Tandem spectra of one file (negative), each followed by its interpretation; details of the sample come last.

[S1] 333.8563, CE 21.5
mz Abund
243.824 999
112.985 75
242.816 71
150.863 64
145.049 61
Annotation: Reads as inorganic or metal-containing ion. This scan alone may not settle the call. Retention time: 26.4 min.

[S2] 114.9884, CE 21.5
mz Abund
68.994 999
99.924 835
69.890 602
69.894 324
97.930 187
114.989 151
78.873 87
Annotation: Reads as inorganic or metal-containing ion. The spectrum may be mixed. Retention time: 26.4 min.

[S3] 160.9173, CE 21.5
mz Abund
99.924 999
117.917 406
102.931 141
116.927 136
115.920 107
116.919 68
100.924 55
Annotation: Reads as inorganic or metal-containing ion. The spectrum may be mixed. Retention time: 26.4 min.

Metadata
Source: Solanum lycopersicum
MS platform: Thermo Q Exactive Plus Orbitrap
Preparation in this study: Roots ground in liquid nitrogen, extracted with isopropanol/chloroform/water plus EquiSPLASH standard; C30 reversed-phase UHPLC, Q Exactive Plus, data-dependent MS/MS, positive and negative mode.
This injection: material: roots; extract: isopropanol/chloroform/methanol lipid extraction; treatment: control (no waterlogging); method: C30 reversed phase, negative mode; strain: Moneymaker
Study: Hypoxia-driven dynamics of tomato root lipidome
